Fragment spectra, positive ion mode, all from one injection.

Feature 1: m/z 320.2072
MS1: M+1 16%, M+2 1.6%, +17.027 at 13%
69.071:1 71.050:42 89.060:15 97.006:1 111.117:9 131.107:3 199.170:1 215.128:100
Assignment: Likely Tributyrin (C4:0), CCCC(=O)OCC(COC(=O)CCC)OC(=O)CCC (C15H26O6, [M+NH4]+). Observed at 85 s. Collision energy 27.5.
Ranked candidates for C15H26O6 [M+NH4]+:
- Tributyrin (C4:0), CCCC(=O)OCC(COC(=O)CCC)OC(=O)CCC (0.80)
- 2,3-bis(2-methylpropanoyloxy)propyl 2-methylpropanoate, CC(C)C(=O)OCC(COC(=O)C(C)C)OC(=O)C(C)C (0.04)
- none of these (0.16)
Peaks:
- 215.128 = C11H19O4+
- 111.117 = C8H15+
- 89.060 = C4H9O2+
- 71.050 = C4H7O+

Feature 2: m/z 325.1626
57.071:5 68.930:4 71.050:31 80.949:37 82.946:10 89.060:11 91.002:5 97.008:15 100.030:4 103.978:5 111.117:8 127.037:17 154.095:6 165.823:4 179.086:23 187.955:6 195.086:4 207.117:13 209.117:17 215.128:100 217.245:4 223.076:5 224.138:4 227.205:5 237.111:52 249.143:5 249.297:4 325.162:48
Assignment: Likely Tributyrin (C4:0), CCCC(=O)OCC(COC(=O)CCC)OC(=O)CCC (C15H26O6, [M+Na]+). Class: Glycerolipids. The spectrum may be mixed. Observed at 85 s. Collision energy 27.5.
Ranked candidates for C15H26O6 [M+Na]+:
- Tributyrin (C4:0), CCCC(=O)OCC(COC(=O)CCC)OC(=O)CCC (0.82)
- 1,1-di(butanoyloxy)propyl butanoate, CCCC(=O)OC(CC)(OC(=O)CCC)OC(=O)CCC (0.04)
- 2,3-bis(2-methylpropanoyloxy)propyl 2-methylpropanoate, CC(C)C(=O)OCC(COC(=O)C(C)C)OC(=O)C(C)C (0.03)
- none of these (0.11)
Peaks:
- 325.162 = C15H26NaO6+ precursor
- 237.111 = C11H18NaO4+
- 215.128 = C11H19O4+
- 209.117 = C12H17O3+
- 195.086 = C7H15O6+
- 127.037 = C4H8NaO3+
- 111.117 = C8H15+
- 91.002 = C2H3O4+
- 89.060 = C4H9O2+
- 71.050 = C4H7O+
- 57.071 = C4H9+

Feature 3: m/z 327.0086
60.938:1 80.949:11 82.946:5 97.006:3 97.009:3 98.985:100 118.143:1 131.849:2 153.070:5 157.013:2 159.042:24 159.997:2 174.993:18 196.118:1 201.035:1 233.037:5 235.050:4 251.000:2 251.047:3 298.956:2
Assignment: Best ion formula, uncertain: C9H19Cl3O4P+. The spectrum may be mixed. Observed at 85 s. Collision energy 27.5.

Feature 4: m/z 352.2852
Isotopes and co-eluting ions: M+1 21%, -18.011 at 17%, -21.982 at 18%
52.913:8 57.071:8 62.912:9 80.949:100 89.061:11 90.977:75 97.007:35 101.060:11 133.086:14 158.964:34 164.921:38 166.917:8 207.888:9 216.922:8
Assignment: Small ions: 133.086 C6H13O3+, 101.060 C5H9O2+. Observed at 86 s. Collision energy 27.5.

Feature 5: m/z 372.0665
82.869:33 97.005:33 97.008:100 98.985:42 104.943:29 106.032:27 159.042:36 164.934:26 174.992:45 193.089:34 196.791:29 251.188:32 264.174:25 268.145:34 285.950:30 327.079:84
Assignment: Reads as inorganic or metal-containing ion. A better scan would help confirm this. The spectrum may be mixed. Observed at 87 s. Collision energy 27.5.

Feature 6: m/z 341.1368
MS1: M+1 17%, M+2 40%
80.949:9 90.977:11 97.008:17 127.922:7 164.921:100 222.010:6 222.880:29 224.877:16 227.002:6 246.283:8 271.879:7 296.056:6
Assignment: Composition C15H26KO6+; not identified further. This ion alone may not settle the call. Much of the strong signal is not assigned to this ion. Observed at 88 s. Collision energy 27.5.

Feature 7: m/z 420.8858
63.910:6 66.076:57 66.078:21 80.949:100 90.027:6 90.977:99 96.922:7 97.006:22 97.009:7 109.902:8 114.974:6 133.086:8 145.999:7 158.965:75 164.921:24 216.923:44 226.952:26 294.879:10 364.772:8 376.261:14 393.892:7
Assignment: Reads as inorganic or metal-containing ion. Observed at 88 s. Collision energy 27.5.

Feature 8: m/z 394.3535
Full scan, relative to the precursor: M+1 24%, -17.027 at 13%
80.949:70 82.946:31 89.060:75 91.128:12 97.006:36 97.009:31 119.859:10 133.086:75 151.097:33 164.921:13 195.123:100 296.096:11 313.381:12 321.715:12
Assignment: Best ion formula, uncertain: C21H48NO5+. This spectrum alone may not be enough to confirm it. Observed at 88 s. Collision energy 27.5.
Ranked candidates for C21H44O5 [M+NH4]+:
- 2-[2-[2-(2-tridecoxyethoxy)ethoxy]ethoxy]ethanol, CCCCCCCCCCCCCOCCOCCOCCOCCO (0.16)
- CCCCCCCCCCCC(C)OCCOCCOCCOCCO (in silico) (0.03)
- none of these (0.81)
Peaks:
- 195.123 = C8H19O5+
- 151.097 = C6H15O4+

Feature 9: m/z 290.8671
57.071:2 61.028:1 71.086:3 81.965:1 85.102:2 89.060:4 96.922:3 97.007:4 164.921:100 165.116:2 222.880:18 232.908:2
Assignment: Reads as inorganic or metal-containing ion. The spectrum may be mixed. Observed at 89 s. Collision energy 27.5.

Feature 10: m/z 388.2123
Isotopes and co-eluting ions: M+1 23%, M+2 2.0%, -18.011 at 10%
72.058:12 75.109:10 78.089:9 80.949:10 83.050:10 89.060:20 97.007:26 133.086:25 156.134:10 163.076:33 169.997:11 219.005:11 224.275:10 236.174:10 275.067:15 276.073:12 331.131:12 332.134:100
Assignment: Best ion formula, uncertain: C22H30NO5+. This spectrum alone may not be enough to confirm it. Much of the strong signal is not assigned to this ion. Observed at 91 s. Collision energy 27.5.

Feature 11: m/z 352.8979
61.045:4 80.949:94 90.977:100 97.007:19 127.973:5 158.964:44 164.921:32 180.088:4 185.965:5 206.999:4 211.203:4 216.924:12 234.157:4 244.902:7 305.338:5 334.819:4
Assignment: Reads as inorganic or metal-containing ion. The spectrum may be mixed. Observed at 91 s. Collision energy 27.5.

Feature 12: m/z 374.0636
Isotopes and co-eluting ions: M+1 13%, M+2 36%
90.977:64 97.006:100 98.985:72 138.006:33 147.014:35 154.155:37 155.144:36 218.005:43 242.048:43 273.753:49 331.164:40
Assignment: Reads as inorganic or metal-containing ion. A better scan would help confirm this. Observed at 91 s. Collision energy 27.5.

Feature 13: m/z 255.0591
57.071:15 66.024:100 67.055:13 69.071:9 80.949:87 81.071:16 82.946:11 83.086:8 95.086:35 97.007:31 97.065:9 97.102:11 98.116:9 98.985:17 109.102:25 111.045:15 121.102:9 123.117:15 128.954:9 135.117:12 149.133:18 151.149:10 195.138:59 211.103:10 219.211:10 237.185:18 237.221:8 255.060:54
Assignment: No confident match or formula. The spectrum may be mixed. Observed at 92 s. Collision energy 27.5.

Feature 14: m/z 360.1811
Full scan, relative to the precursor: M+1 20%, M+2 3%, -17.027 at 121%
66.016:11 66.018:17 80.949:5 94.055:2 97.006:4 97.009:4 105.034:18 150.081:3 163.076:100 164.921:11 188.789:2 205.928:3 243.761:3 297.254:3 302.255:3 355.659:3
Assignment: Best ion formula, uncertain: C20H26NO5+. Observed at 94 s. Collision energy 27.5.
Ranked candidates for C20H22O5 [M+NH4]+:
- Di(propylene glycol) dibenzoate, CC(COCC(C)OC(=O)c1ccccc1)OC(=O)c1ccccc1 (0.17)
- none of these (0.83)
Peaks:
- 163.076 = C10H11O2+
- 105.034 = C7H5O+

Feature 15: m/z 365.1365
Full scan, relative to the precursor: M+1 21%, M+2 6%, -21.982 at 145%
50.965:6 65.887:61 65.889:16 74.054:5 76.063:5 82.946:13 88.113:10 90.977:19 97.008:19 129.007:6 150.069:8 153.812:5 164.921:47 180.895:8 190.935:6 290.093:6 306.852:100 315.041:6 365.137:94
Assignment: Composition C20H22NaO5+; not identified further. This ion alone may not settle the call. Much of the strong signal is not assigned to this ion. Observed at 94 s. Collision energy 27.5.

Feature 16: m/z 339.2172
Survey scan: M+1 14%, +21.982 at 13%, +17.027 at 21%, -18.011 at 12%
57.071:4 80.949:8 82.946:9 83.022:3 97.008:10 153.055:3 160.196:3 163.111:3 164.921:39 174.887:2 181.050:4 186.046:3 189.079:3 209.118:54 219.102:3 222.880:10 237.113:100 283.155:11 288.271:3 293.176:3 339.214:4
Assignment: Best ion formula, uncertain: C19H31O5+. Observed at 94 s. Collision energy 27.5.
Peaks:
- 339.214 = C19H31O5+ precursor
- 283.155 = C15H23O5+
- 237.113 = C13H17O4+
- 209.118 = C12H17O3+

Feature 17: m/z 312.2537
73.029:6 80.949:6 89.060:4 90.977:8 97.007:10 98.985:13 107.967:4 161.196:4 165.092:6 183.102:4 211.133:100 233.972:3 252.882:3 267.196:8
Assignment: Ion C18H34NO3+, likely [M+NH4]+ of C18H30O3; structure open. The spectrum may be mixed. Observed at 96 s. Collision energy 27.5.
Peaks:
- 267.196 = C16H27O3+
- 211.133 = C12H19O3+
- 165.092 = C10H13O2+
- 73.029 = C3H5O2+

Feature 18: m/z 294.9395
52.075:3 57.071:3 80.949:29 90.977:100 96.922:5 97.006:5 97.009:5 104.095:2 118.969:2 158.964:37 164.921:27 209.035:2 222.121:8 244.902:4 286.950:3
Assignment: Reads as inorganic or metal-containing ion. The spectrum may be mixed. Observed at 98 s. Collision energy 27.5.

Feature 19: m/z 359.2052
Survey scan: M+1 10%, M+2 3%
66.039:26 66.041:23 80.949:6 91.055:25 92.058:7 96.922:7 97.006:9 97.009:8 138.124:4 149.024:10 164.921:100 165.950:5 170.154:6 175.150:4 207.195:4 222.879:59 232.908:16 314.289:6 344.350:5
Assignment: Composition C21H28NO4+; not identified further. What was isolated is the M+1 isotope of that ion. Observed at 98 s. Collision energy 27.5.

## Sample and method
Species: Homo sapiens
Instrument: Thermo Q Exactive Orbitrap
Material: Adipocyte spheroids
Strain: TERT-hWA
Method: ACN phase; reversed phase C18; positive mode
Time: day 19
Treatment: adipogenic differentiation cocktail
Extract: ACN phase
Title: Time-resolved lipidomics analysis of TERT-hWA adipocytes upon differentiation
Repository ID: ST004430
